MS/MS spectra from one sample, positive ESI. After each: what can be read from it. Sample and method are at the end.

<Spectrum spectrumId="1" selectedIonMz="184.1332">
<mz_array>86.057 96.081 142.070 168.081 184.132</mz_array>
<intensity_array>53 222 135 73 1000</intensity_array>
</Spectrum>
Ion C10H18NO2+, likely [M+H]+ of C10H17NO2; structure open. Observed at 12.3 min.

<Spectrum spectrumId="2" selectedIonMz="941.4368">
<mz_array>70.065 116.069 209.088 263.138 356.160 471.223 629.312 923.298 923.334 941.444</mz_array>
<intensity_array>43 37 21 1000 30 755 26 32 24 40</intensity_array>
<ion>"C4H8N+" "" "" "" "" "" "" "" "" "C48H61N8O12+ precursor"</ion>
</Spectrum>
Best ion formula, uncertain: C48H61N8O12+. Observed at 12.4 min.

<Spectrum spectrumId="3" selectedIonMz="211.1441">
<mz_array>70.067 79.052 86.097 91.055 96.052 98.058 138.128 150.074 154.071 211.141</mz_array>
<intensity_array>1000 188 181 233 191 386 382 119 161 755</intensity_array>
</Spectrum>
Small ions: 138.128 C9H16N+, 91.055 C7H7+, 86.097 C5H12N+. Formula: undetermined. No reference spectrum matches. Observed at 12.3 min.

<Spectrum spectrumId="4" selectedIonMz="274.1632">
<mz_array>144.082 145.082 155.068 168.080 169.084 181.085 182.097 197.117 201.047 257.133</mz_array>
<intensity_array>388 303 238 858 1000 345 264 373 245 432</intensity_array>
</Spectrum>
Best ion formula, uncertain: C16H21N2O2+. The selected precursor is its M+1 isotope peak. Observed at 12.4 min.

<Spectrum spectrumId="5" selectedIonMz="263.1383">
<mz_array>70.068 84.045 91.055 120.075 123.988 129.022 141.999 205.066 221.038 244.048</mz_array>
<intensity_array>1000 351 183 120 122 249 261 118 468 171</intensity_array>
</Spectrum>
Ion formula C14H19N2O3+; adduct and structure open. This scan alone may not settle the call. Some main peaks are unassigned, so the spectrum may be mixed. Observed at 12.3 min.

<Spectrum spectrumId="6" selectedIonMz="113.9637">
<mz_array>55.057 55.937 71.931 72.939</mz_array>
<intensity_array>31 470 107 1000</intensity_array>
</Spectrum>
Likely inorganic or metal-containing ion. Observed at 12.3 min.

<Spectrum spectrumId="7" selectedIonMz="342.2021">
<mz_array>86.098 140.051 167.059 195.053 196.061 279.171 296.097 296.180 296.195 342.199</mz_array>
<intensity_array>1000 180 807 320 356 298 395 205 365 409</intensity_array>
<ion>"C5H12N+" "" "C8H9NO3+•" "C9H9NO4+•" "C9H10NO4+" "C15H23N2O3+ loss of CH5NO2" "" "" "" ""</ion>
</Spectrum>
Best ion formula, uncertain: C16H28N3O5+. The call may need more than this one scan. Observed at 12.4 min.

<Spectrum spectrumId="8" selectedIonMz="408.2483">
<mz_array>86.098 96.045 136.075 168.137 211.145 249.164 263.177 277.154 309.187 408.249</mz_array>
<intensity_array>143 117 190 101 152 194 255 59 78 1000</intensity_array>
<ion>"" "C5H6NO+" "C8H10NO+" "" "C11H19N2O2+" "C19H21+" "C15H23N2O2+" "C15H21N2O3+" "" "C21H34N3O5+ precursor"</ion>
</Spectrum>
Best ion formula, uncertain: C21H34N3O5+. Observed at 12.3 min.

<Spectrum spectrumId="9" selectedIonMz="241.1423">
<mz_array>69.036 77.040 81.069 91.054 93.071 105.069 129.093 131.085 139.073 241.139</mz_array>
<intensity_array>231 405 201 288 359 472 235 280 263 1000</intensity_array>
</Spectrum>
Small ions: 93.071 C7H9+, 91.054 C7H7+. Formula: undetermined. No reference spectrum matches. Observed at 12.4 min.

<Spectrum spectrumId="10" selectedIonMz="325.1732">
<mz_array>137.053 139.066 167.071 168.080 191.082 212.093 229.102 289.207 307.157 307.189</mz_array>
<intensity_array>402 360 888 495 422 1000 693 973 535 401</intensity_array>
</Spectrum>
Formula: undetermined. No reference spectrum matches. Observed at 12.3 min.

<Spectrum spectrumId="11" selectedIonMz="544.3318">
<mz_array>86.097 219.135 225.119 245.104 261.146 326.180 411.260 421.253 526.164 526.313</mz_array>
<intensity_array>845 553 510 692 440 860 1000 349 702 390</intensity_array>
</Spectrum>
Small ions: 86.097 C5H12N+. Formula: undetermined. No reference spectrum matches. Observed at 12.4 min.

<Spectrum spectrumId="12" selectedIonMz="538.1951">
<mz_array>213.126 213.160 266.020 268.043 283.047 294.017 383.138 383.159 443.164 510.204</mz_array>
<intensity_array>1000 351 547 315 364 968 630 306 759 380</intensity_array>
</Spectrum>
Precursor loses CO to 510.204. Formula: undetermined. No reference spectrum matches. Observed at 12.4 min.

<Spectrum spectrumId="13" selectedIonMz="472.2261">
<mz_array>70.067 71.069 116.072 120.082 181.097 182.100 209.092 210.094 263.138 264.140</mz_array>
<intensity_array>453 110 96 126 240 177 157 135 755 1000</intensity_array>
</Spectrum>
Ion C24H31N4O6+, likely [M+H]+ of C24H30N4O6; structure open. The selected precursor is its M+1 isotope peak. Observed at 12.4 min.

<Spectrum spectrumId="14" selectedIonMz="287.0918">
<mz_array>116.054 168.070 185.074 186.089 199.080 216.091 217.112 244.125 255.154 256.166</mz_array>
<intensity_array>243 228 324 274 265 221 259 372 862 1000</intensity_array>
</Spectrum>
Formula: undetermined. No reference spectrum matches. Observed at 12.3 min.

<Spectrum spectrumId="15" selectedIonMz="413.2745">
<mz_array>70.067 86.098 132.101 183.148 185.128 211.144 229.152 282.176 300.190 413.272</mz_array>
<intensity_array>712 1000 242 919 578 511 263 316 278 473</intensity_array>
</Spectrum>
Ion C20H37N4O5+, likely [M+H]+ of C20H36N4O5; structure open. Observed at 12.3 min.

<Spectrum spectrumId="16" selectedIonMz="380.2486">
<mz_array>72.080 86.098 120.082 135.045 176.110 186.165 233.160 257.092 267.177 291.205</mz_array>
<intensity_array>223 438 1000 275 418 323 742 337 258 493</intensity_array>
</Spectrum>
Small ions: 120.082 C8H10N+, 72.080 C4H10N+. Formula: undetermined. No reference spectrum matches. Observed at 12.4 min.

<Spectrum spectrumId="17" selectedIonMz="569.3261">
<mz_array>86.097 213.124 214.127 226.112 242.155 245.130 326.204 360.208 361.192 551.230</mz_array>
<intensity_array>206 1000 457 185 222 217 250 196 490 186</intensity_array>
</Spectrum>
Small ions: 86.097 C5H12N+. Formula: undetermined. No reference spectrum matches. Observed at 12.4 min.

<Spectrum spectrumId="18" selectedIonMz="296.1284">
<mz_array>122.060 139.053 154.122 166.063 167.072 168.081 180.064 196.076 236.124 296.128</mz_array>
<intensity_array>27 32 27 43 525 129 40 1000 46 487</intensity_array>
<ion>"" "" "" "" "C12H9N+•" "C12H10N+" "" "C13H10NO+" "" "C18H18NO3+ precursor"</ion>
</Spectrum>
Best ion formula, uncertain: C18H18NO3+. Observed at 12.4 min.

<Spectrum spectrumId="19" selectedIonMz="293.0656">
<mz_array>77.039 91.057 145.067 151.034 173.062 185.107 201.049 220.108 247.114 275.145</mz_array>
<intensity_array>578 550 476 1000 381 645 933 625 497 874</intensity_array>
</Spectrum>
Small ions: 77.039 C6H5+. Formula: undetermined. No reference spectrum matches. Observed at 12.4 min.

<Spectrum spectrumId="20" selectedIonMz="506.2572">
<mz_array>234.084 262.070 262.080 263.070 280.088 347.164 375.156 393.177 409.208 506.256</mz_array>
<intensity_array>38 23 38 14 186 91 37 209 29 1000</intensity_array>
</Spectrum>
Ion C22H37N5NaO7+, likely [M+Na]+ of C22H37N5O7; structure open. Another ion of the same compound would help confirm this. Observed at 12.4 min.

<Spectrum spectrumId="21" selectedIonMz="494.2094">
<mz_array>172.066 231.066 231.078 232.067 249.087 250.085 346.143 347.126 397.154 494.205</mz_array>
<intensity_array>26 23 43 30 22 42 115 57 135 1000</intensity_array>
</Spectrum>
Ion C24H30N4NaO6+, likely [M+Na]+ of C24H30N4O6; structure open. The selected precursor is its M+1 isotope peak. Observed at 12.3 min.

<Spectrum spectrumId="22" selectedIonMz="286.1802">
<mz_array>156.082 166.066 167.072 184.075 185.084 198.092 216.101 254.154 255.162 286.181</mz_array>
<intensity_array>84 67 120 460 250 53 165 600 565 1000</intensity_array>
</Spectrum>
Precursor loses CH4O to 254.154. Tentative formulas, best first: C18H24NO2+ (70% of fragment height). The first would be C18H23NO2 as [M+H]+. Assuming C18H24NO2+: fragments: 254.154 C17H20NO+, 216.101 C13H14NO2+, 198.092 C13H12NO+, 184.075 C12H10NO+, 156.082 C11H10N+. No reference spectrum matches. Observed at 12.4 min.

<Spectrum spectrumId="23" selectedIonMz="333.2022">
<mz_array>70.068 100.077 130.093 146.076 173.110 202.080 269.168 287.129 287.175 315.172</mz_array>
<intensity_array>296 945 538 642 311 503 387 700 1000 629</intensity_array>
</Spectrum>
Small ions: 100.077 C5H10NO+. Formula: undetermined. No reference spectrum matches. Observed at 12.4 min.

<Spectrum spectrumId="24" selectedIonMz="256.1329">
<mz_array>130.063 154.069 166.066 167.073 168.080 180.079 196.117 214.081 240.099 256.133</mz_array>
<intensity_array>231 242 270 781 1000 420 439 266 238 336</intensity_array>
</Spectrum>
Ion C16H18NO2+, likely [M+H]+ of C16H17NO2; structure open. Observed at 12.3 min.

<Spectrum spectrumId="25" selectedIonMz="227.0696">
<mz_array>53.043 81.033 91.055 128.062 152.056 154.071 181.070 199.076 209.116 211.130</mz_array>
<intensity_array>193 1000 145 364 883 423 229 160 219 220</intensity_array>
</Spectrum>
Best ion formula, uncertain: C14H11O3+. Observed at 12.4 min.

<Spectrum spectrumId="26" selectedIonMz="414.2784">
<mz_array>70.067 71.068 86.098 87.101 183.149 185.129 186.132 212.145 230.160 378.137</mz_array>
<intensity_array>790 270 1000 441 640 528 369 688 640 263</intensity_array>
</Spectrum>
Best ion formula, uncertain: C20H37N4O5+. The selected precursor is its M+1 isotope peak. Observed at 12.4 min.

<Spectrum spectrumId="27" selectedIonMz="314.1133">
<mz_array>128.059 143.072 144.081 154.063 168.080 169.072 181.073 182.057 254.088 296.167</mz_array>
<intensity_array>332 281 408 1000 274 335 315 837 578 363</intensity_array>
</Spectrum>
Small ions: 144.081 C10H10N+. Formula: undetermined. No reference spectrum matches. Observed at 12.4 min.

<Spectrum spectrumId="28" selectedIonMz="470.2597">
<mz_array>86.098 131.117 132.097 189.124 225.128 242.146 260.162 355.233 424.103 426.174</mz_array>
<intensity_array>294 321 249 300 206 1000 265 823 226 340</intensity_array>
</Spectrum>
Best ion formula, uncertain: C20H40NO11+. The call may need more than this one scan. Some main peaks are unassigned, so the spectrum may be mixed. Observed at 12.4 min.

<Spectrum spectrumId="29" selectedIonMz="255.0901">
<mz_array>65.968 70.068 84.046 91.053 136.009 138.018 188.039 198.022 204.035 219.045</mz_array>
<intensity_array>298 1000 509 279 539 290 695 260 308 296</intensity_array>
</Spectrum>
Small ions: 84.046 C4H6NO+. Formula: undetermined. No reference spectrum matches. Observed at 12.3 min.

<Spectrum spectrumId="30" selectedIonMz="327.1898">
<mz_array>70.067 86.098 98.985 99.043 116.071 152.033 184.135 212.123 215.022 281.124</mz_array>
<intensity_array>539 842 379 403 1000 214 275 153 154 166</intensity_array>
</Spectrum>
Small ions: 116.071 C5H10NO2+. Formula: undetermined. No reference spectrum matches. Observed at 12.3 min.

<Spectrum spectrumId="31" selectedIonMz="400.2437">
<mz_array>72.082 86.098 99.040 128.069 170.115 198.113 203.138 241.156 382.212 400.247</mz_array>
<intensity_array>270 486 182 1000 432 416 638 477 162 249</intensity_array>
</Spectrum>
Small ions: 86.098 C5H12N+, 72.082 C4H10N+. Formula: undetermined. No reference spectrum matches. Observed at 12.4 min.

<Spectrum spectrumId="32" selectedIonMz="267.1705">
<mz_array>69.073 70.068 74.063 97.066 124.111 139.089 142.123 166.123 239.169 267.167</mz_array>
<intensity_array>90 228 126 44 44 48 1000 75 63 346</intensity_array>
<ion>"" "" "" "" "C8H14N+" "" "C8H16NO+" "C10H16NO+" "" ""</ion>
</Spectrum>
Ion C14H23N2O3+, likely [M+H]+ of C14H22N2O3; structure open. This scan alone may not settle the call. Observed at 12.4 min.

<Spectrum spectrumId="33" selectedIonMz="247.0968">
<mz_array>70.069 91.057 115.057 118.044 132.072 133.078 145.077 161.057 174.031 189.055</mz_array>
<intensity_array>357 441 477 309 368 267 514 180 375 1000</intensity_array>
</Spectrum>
Best ion formula, uncertain: C14H15O4+. Some main peaks are unassigned, so the spectrum may be mixed. Observed at 12.3 min.

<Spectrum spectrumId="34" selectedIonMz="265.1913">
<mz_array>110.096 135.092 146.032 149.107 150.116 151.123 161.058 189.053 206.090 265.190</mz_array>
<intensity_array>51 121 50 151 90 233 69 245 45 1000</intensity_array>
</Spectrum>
Small ions: 135.092 C8H11N2+. Formula: undetermined. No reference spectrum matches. Observed at 12.3 min.

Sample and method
Source given for the study: vinegar
MS platform: Agilent 5977B,  TripleTOF5600
Sample: material: commercial vinegar
Dataset: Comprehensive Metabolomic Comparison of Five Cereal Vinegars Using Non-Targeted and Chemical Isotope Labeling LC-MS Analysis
